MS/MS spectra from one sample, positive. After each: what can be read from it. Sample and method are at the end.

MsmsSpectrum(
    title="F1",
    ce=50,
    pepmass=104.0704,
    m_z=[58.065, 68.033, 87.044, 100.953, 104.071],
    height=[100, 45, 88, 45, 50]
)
Composition C4H10NO2+; not identified further. Observed at 563 s.
Peaks: 58.065 C3H8N+ loss of CH2O2; 87.044 C4H7O2+ loss of NH3; 104.071 C4H10NO2+ (precursor)
Ranked candidates: gamma-Butyrolactone, O=C1CCCO1 as [M+NH4]+, p=0.30; 2-(dimethylamino)-2-hydroxyacetaldehyde, CN(C)C(O)C=O as [M+H]+, p=0.07; none of these, p=0.63

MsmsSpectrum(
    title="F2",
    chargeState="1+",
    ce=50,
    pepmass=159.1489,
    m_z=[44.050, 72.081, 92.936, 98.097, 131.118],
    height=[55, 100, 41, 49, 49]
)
Likely formula C8H18N2O ([M+H]+, ion C8H19N2O+). The spectrum may be mixed. Observed at 563 s.
Peaks: 44.050 C2H6N+ loss of C6H13NO; 72.081 C4H10N+ loss of C4H9NO; 98.097 C6H12N+ loss of C2H7NO; 131.118 C6H15N2O+ loss of C2H4

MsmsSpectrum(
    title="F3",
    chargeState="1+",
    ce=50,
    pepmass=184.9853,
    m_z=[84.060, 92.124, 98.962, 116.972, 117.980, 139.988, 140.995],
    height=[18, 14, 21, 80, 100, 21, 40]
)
Likely inorganic or metal-containing ion. Observed at 564 s.

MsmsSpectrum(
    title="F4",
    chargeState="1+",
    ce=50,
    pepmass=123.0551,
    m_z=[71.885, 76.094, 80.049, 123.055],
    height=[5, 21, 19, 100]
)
Tentative composition C6H7N2O+. Observed at 564 s.

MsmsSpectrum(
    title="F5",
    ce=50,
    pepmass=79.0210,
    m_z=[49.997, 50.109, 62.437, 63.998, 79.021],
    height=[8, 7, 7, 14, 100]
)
Composition C2H7OS+; not identified further. A better scan would help confirm this. Observed at 564 s.

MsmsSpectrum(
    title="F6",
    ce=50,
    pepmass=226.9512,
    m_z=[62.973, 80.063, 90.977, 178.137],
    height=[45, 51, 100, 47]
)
Probably not a sample metabolite as such: salt cluster ion, C3HO4F3Na3+. A better scan would help confirm this. Observed at 564 s.

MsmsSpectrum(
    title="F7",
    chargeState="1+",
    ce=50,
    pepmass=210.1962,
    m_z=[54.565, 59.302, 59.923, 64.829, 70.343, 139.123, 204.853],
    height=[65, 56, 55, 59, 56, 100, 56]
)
Composition C12H24N3+; not identified further. A better scan would help confirm this. Some main peaks are unassigned, so the spectrum may be mixed. Observed at 565 s.

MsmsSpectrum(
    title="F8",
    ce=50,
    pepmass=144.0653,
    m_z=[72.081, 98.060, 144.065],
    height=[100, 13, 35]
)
Likely formula C6H9NO3 ([M+H]+, ion C6H10NO3+). A better scan would help confirm this. The spectrum may be mixed. Observed at 565 s.
Peaks: 72.081 C4H10N+ loss of C2O3; 98.060 C5H8NO+ loss of CH2O2; 144.065 C6H10NO3+ (precursor)
Ranked candidates for C6H9NO3 [M+H]+: Trimethadione, CN1C(=O)OC(C)(C)C1=O, p=0.20; none of these, p=0.80

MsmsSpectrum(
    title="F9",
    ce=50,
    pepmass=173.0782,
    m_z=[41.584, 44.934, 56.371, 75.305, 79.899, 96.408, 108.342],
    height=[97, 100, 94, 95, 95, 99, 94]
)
Composition C6H14NaO4+; not identified further. Another ion of the same compound would help confirm this. Some main peaks are unassigned, so the spectrum may be mixed. Observed at 565 s.

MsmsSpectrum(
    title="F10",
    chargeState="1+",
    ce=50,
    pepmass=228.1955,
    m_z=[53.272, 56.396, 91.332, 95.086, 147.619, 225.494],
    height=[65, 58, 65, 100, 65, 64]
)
Composition C13H26NO2+; not identified further. A better scan would help confirm this. Some main peaks are unassigned, so the spectrum may be mixed. The spectrum may be mixed. Observed at 565 s.

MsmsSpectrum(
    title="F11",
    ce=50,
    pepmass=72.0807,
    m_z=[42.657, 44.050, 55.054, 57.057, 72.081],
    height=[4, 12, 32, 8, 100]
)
Likely formula C4H9N ([M+H]+, ion C4H10N+). Observed at 566 s.
Peaks: 44.050 C2H6N+ loss of C2H4; 55.054 C4H7+ loss of NH3; 72.081 C4H10N+ (precursor)
Ranked candidates: Pyrrolidine, C1CCNC1 as [M+H]+, p=0.21; 1-amino-2-methylpropan-2-ol, CC(C)(O)CN as [M+H-H2O]+, p=0.05; none of these, p=0.74

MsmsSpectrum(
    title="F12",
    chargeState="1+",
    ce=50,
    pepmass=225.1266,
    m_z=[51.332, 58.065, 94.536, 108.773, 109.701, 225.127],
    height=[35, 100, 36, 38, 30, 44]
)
Composition C8H21N2O3S+; not identified further. A better scan would help confirm this. Observed at 566 s.

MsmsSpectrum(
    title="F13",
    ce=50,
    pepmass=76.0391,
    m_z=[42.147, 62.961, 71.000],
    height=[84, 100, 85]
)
Tentative composition C2H6NO2+. A better scan would help confirm this. Some main peaks are unassigned, so the spectrum may be mixed. Observed at 566 s.

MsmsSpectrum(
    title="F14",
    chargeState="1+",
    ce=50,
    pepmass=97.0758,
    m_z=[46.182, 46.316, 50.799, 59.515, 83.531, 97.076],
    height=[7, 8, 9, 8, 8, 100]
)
Composition C5H9N2+; not identified further. A better scan would help confirm this. Observed at 566 s.

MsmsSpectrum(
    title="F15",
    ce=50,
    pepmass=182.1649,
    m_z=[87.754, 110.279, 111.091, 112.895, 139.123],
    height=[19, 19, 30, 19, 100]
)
Likely formula C10H19N3 ([M+H]+, ion C10H20N3+). Observed at 567 s.
Peaks: 111.091 C6H11N2+ loss of C4H9N; 139.123 C8H15N2+ loss of C2H5N

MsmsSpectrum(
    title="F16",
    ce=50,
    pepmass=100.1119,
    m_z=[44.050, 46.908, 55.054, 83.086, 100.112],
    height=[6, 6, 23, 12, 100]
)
Likely formula C6H13N ([M+H]+, ion C6H14N+). Observed at 567 s.
Peaks: 44.050 C2H6N+ loss of C4H8; 55.054 C4H7+ loss of C2H7N; 83.086 C6H11+ loss of NH3; 100.112 C6H14N+ (precursor)
Ranked candidates for C6H13N [M+H]+: Cyclohexylamine, NC1CCCCC1, p=0.18; Hexamethyleneimine, C1CCCNCC1, p=0.05; none of these, p=0.77

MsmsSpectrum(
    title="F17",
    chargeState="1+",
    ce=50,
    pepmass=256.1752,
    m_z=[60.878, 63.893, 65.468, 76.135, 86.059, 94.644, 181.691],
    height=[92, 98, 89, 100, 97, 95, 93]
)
Tentative composition C10H26NO6+. Another ion of the same compound would help confirm this. Some main peaks are unassigned, so the spectrum may be mixed. Observed at 567 s.

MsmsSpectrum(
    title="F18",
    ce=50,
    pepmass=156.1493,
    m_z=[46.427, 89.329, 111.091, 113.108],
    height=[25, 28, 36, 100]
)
Composition C8H18N3+; not identified further. Observed at 567 s.
Peaks: 111.091 C6H11N2+ loss of C2H7N; 113.108 C6H13N2+ loss of C2H5N

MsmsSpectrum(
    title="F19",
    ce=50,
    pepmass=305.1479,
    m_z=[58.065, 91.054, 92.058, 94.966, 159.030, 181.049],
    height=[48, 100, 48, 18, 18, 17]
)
Small ions: 91.054 C7H7+, 58.065 C3H8N+. Often a marker: 91.054 (benzyl or tropylium); isomers are possible. No confident formula. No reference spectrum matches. The spectrum may be mixed. Observed at 567 s.

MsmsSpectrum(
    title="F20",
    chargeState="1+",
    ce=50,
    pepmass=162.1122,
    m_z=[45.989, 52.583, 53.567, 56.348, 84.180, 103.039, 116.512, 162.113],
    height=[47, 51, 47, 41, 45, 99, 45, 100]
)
Composition C7H16NO3+; not identified further. A better scan would help confirm this. Some main peaks are unassigned, so the spectrum may be mixed. Observed at 567 s.

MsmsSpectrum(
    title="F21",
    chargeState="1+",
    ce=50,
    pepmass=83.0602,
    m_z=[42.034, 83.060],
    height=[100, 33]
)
Composition C4H7N2+; not identified further. A better scan would help confirm this. Observed at 568 s.
Peaks: 42.034 C2H4N+ loss of C2H3N; 83.060 C4H7N2+ (precursor)

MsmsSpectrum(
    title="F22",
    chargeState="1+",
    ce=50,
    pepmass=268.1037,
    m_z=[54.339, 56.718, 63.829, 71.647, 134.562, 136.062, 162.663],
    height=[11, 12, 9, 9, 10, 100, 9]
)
Composition C10H14N5O4+; not identified further. A better scan would help confirm this. Observed at 568 s.
Peaks: 136.062 C5H6N5+ loss of C5H8O4
Ranked candidates for C10H13N5O4 [M+H]+: 2-(hydroxymethyl)-5-(2-imino-1H-purin-9-yl)oxolane-3,4-diol, N=c1nc2c(c[nH]1)ncn2C1OC(CO)C(O)C1O, p=0.12; Adenosine, Nc1ncnc2c1ncn2C1OC(CO)C(O)C1O, p=0.04; 2-(6-aminopurin-9-yl)oxane-3,4,5-triol, Nc1ncnc2c1ncn2C1OCC(O)C(O)C1O, p=0.04; none of these, p=0.80

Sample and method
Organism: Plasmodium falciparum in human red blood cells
Acquired on: Thermo Orbitrap Exploris 240
Run details: time: 12 h; strain: PfD7-GFP; material: red blood cells; health: infected; dose: 41 µM; chromatography: HILIC; Atlantis Premier BEH Z-HILIC (100 x 2.1mm, 1.7um)
Project: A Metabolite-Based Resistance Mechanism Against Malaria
